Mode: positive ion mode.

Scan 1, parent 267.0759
	194.076 (400)
	203.078 (2323) C9H12N2NaO2+ (loss of CH4OS)
	204.079 (547)
	232.106 (143)
	242.099 (344)
	267.077 (10000) precursor
Annotation: Ion formula probably C10H16N2NaO3S+. This scan alone may not settle the call. Confidence 0.69. It comes off at 0.4 min.
Ranked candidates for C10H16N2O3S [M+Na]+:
  Cyclo(L-Pro-OMet), C[S+]([O-])CCC1NC(=O)C2CCCN2C1=O (0.26)
  none of these (0.74)

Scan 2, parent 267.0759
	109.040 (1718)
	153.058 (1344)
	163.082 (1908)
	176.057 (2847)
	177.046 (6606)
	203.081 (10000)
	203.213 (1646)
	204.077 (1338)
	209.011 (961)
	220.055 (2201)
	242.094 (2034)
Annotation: Ion formula probably C10H16N2NaO3S+. This scan alone may not settle the call. It comes off at 0.4 min.

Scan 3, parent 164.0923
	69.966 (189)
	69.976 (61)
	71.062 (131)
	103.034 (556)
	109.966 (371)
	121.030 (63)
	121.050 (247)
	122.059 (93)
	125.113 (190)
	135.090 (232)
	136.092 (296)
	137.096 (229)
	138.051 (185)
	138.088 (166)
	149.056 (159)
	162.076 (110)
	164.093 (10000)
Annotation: Ion formula C7H10N5+; adduct and structure open. This scan alone may not settle the call. It comes off at 0.4 min.

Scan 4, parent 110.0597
	52.016 (146)
	53.011 (264)
	53.035 (172)
	55.028 (3596)
	55.054 (1548) C4H7+ (loss of C2HNO)
	56.031 (679)
	65.037 (817) C5H5+ (loss of CH3NO)
	66.039 (274)
	67.041 (3523)
	68.042 (202)
	76.019 (186)
	80.048 (733) C5H6N+ (loss of CH2O)
	81.051 (482)
	82.038 (212)
	82.064 (3425) C5H8N+ (loss of CO)
	83.066 (251)
	92.049 (909) C6H6N+ (loss of H2O)
	93.050 (281)
	93.060 (235)
	94.029 (1400) C5H4NO+ (loss of CH4)
	95.033 (331)
	110.060 (10000) precursor
Annotation: C6H8NO+; most likely C6H7NO as [M+H]+. No structure assigned. Likely class: Pyridines and derivatives. Confidence 0.99. It comes off at 0.5 min.
Ranked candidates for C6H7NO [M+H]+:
  6-Methyl-3-hydroxypyridine, Cc1ccc(O)cn1 (0.36)
  3-Hydroxy-2-methylpyridine, Cc1ncccc1O (0.05)
  none of these (0.59)

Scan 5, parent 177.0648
	51.022 (1000) C4H3+
	77.037 (6377) C6H5+
	78.033 (10000) C5H4N+ (loss of C4H5NO2)
	79.039 (1621)
	79.055 (1436) C6H7+ (loss of C3H2N2O2)
	80.047 (2025)
	91.040 (2194)
	93.054 (1909)
	103.028 (995)
	104.048 (3579) C7H6N+ (loss of C2H3NO2)
	105.041 (2181)
	105.051 (1175)
	106.065 (1583) C7H8N+ (loss of C2HNO2)
	117.056 (2068)
	119.059 (1065) C7H7N2+ (loss of C2H2O2)
	129.045 (1707) C8H5N2+ (loss of CH4O2)
	131.058 (8643)
	132.042 (1744) C8H6NO+ (loss of CH3NO)
	132.062 (953)
	133.049 (1150)
	147.052 (6870)
	160.062 (1023)
Annotation: C9H9N2O2+; most likely C9H8N2O2 as [M+H]+. No structure assigned. Confidence 0.83. It comes off at 0.5 min.

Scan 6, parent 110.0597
	53.038 (197) C4H5+ (loss of C2H3NO)
	54.033 (1174) C3H4N+ (loss of C3H4O)
	55.028 (4724)
	55.054 (761) C4H7+ (loss of C2HNO)
	56.030 (338)
	56.049 (1354) C3H6N+ (loss of C3H2O)
	65.037 (775) C5H5+ (loss of CH3NO)
	66.033 (505) C4H4N+ (loss of C2H4O)
	67.031 (294)
	67.042 (1941)
	68.048 (234) C4H6N+ (loss of C2H2O)
	70.028 (771) C3H4NO+ (loss of C3H4)
	82.038 (562)
	82.064 (1650) C5H8N+ (loss of CO)
	83.065 (242)
	85.065 (328)
	91.042 (436)
	92.046 (519)
	93.048 (339)
	93.061 (428)
	94.048 (394)
	110.060 (10000) precursor
Annotation: C6H8NO+; most likely C6H7NO as [M+H]+. No structure assigned. Confidence 0.71. It comes off at 0.5 min.

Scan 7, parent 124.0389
	51.021 (3545)
	52.018 (1458) C3H2N+ (loss of C3H4O2)
	52.028 (1652)
	53.038 (7651) C4H5+ (loss of C2HNO2)
	54.033 (6689) C3H4N+ (loss of C3H2O2)
	55.041 (1526)
	55.050 (879)
	56.048 (1863)
	57.060 (1503)
	58.028 (1073) C2H4NO+ (loss of C4H2O)
	67.054 (1066)
	69.048 (571)
	70.064 (1157)
	77.039 (3574)
	78.032 (2451)
	79.040 (5859)
	80.050 (10000) C5H6N+ (loss of CO2)
	81.052 (2729)
	83.013 (1522) C4H3O2+ (loss of C2H3N)
	83.057 (596)
	94.067 (726)
	95.061 (737)
Annotation: C6H6NO2+; most likely C6H5NO2 as [M+H]+. No structure assigned. Confidence 0.80. It comes off at 0.5 min.
Ranked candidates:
  nicotinic acid, O=C(O)c1cccnc1 as [M+H]+ (0.22)
  pyridin-1-ium-1-carboxylic acid, O=C(O)[n+]1ccccc1 as [M]+ (0.14)
  3-hydroxy-3,4-dihydropyridine-2-carboxylic acid, O=C(O)C1=NC=CCC1O as [M+H-H2O]+ (0.03)
  none of these (0.61)

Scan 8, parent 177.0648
	70.067 (1322)
	71.057 (1307)
	94.050 (624)
	104.034 (786)
	110.035 (9165)
	125.068 (626)
	132.043 (771) C8H6NO+ (loss of CH3NO)
	132.066 (682)
	134.099 (648)
	135.030 (6104)
	135.091 (558)
	136.037 (688)
	137.084 (1621)
	147.059 (874)
	149.044 (650)
	150.074 (627)
	159.057 (1569)
	160.093 (712)
	162.077 (1080)
	163.074 (584)
	165.067 (989)
	177.065 (10000) precursor
Annotation: C9H9N2O2+; most likely C9H8N2O2 as [M+H]+. No structure assigned. Confidence 0.84. It comes off at 0.5 min.
Ranked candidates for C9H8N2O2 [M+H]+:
  Pemoline, NC1=NC(=O)C(c2ccccc2)O1 (0.25)
  none of these (0.75)

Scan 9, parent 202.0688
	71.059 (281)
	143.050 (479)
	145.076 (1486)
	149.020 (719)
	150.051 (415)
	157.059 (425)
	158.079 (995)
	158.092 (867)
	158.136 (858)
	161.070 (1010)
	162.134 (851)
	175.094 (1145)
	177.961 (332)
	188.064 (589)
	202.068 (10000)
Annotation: Losses from the precursor: CO2 to 158.079. Fragments with one fitting formula: 71.059 C3H7N2+. Formula: undetermined. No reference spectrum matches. It comes off at 0.5 min.

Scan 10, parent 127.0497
	54.033 (3970) C3H4N+ (loss of C2H3NO2)
	56.048 (2854)
	57.034 (420) C3H5O+ (loss of C2H2N2O)
	58.065 (600)
	68.028 (1794)
	70.066 (2544)
	72.080 (1109)
	81.044 (1740) C4H5N2+ (loss of CH2O2)
	82.029 (1307) C4H4NO+ (loss of CH3NO)
	82.038 (1467)
	82.062 (538)
	83.048 (594)
	84.044 (2664) C4H6NO+ (loss of HNCO)
	84.083 (518)
	85.041 (1787) C3H5N2O+ (loss of C2H2O)
	87.053 (706)
	96.005 (772)
	98.976 (484)
	103.053 (1853)
	109.040 (3474) C5H5N2O+ (loss of H2O)
	110.024 (10000) C5H4NO2+ (loss of NH3)
Annotation: Tentatively Thymine, Cc1cnc(O)nc1O (C5H6N2O2, [M+H]+). Confidence 0.56. It comes off at 0.5 min.
Ranked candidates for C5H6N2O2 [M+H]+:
  Thymine, Cc1cnc(O)nc1O (0.56)
  none of these (0.44)

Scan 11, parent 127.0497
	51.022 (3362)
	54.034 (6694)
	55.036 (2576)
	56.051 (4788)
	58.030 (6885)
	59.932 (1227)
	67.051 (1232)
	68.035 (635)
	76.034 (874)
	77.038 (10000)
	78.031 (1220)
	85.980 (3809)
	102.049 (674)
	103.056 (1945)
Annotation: C5H7N2O2+; most likely C5H6N2O2 as [M+H]+. No structure assigned. It comes off at 0.5 min.

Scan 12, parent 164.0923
	67.027 (206) C3H3N2+ (loss of C4H7N3)
	69.044 (275) C3H5N2+ (loss of C4H5N3)
	71.060 (427) C3H7N2+ (loss of C4H3N3)
	72.042 (130)
	82.040 (162) C3H4N3+ (loss of C4H6N2)
	84.956 (133)
	94.038 (207)
	96.058 (197)
	108.053 (188)
	110.951 (131)
	119.035 (243) C5H3N4+ (loss of C2H7N)
	120.044 (1367)
	121.051 (790) C5H5N4+ (loss of C2H5N)
	121.071 (156)
	122.058 (458)
	123.067 (236) C5H7N4+ (loss of C2H3N)
	133.054 (306)
	137.085 (161)
	147.093 (250)
	149.070 (698)
	162.079 (457)
	164.093 (10000) precursor
Annotation: Tentatively 6-dimethylaminopurine, CN(C)c1ncnc2nc[nH]c12 (C7H9N5, [M+H]+). Confidence 0.56. It comes off at 0.5 min.
Ranked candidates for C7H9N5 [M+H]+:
  6-dimethylaminopurine, CN(C)c1ncnc2nc[nH]c12 (0.56)
  none of these (0.44)

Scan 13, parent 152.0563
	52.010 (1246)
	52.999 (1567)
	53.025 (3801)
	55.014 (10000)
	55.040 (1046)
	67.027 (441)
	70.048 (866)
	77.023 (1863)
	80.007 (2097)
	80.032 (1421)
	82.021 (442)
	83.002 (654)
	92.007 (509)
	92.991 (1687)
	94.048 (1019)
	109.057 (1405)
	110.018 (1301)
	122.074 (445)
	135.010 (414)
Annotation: Ion formula probably C5H6N5O+. This scan alone may not settle the call. Some main peaks are unassigned, so the spectrum may be mixed. It comes off at 0.6 min.

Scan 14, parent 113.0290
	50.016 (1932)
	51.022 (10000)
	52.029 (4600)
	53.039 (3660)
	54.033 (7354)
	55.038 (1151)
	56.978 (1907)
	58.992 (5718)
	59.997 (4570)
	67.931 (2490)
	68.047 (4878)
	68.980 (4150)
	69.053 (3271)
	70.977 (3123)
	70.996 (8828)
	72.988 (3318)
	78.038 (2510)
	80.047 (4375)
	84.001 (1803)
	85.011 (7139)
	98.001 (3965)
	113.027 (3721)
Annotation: Fragments with one fitting formula: 54.033 C3H4N+, 53.039 C4H5+. Formula: undetermined. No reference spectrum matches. It comes off at 0.6 min.

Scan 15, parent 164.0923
	55.030 (2098) C2H3N2+
	56.049 (2355) C3H6N+
	65.011 (5054)
	66.021 (2888)
	67.027 (4180)
	67.051 (2224)
	68.035 (2233)
	77.038 (6367)
	78.033 (3196) C5H4N+ (loss of C2H6N4)
	79.053 (1909)
	80.048 (2852) C5H6N+ (loss of C2H4N4)
	82.061 (2174)
	93.032 (6567)
	94.040 (4072) C4H4N3+ (loss of C3H6N2)
	106.037 (2164)
	107.035 (3582) C4H3N4+ (loss of C3H7N)
	108.042 (2352)
	119.032 (2335)
	120.042 (10000)
	121.048 (5103)
	122.055 (4680)
	123.100 (1995)
Annotation: Tentatively 6-dimethylaminopurine, CN(C)c1ncnc2nc[nH]c12 (C7H9N5, [M+H]+). Likely class: Imidazopyrimidines. Confidence 0.56. It comes off at 0.6 min.
Ranked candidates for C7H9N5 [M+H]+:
  6-dimethylaminopurine, CN(C)c1ncnc2nc[nH]c12 (0.56)
  none of these (0.44)

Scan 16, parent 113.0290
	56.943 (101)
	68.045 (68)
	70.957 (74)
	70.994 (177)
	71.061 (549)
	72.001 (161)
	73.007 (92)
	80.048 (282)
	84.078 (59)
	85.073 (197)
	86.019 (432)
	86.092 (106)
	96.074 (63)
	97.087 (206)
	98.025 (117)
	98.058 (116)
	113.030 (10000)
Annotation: Losses from the precursor: HCN to 86.019. Formula: undetermined. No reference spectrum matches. It comes off at 0.6 min.

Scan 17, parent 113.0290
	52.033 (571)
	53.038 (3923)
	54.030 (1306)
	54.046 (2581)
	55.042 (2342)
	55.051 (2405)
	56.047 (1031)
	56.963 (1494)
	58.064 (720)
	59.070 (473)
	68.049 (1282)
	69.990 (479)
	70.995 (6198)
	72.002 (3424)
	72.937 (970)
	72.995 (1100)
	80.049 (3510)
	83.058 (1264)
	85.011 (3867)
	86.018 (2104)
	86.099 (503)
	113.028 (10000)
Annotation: Losses from the precursor: HCN to 86.018. Fragments with one fitting formula: 68.049 C4H6N+. Formula: undetermined. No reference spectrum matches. It comes off at 0.6 min.

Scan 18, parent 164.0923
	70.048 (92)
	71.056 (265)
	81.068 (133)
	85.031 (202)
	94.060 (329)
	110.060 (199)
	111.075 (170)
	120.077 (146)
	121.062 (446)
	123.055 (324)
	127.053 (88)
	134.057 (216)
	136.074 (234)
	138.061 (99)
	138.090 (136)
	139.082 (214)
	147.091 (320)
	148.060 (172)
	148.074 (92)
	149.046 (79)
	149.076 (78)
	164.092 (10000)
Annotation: Ion formula probably C7H10N5+. It comes off at 0.6 min.

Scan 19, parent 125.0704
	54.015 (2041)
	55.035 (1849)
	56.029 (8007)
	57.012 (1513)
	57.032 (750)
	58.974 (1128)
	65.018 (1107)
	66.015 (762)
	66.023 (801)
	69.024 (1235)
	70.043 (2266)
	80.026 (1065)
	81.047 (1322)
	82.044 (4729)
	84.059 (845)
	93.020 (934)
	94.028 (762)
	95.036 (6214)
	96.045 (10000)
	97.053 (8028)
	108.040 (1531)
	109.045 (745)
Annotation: C6H9N2O+; most likely C6H8N2O as [M+H]+. No structure assigned. It comes off at 0.6 min.

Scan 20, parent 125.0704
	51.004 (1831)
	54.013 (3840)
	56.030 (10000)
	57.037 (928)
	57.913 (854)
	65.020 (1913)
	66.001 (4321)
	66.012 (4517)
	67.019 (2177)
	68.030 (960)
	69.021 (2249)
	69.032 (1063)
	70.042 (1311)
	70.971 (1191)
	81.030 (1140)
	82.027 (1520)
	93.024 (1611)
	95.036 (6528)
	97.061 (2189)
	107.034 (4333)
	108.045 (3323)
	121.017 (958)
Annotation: Ion formula probably C6H9N2O+. Some main peaks are unassigned, so the spectrum may be mixed. It comes off at 0.6 min.

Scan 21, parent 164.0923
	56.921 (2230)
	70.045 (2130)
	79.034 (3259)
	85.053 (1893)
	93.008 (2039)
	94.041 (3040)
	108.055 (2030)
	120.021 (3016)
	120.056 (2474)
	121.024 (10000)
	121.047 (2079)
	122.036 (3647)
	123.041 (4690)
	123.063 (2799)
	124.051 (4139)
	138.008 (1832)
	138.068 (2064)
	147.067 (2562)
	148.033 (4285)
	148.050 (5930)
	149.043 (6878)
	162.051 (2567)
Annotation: Ion formula probably C7H10N5+. Some main peaks are unassigned, so the spectrum may be mixed. It comes off at 0.7 min.

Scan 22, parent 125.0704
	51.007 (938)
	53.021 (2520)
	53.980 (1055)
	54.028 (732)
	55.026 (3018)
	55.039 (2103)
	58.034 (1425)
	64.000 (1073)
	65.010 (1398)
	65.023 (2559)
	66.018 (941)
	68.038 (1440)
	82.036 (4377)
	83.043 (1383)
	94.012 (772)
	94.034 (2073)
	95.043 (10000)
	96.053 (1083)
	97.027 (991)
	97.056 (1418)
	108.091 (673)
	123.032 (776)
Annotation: Ion formula probably C6H9N2O+. This scan alone may not settle the call. Some main peaks are unassigned, so the spectrum may be mixed. It comes off at 0.7 min.

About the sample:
Organism: Antarctic bacteria
MS platform: Agilent QTOF
Dataset: Genomic and metabolomic analysis of Antarctic bacteria revealed culture and elicitation conditions for the production of antimicrobial compounds
MassIVE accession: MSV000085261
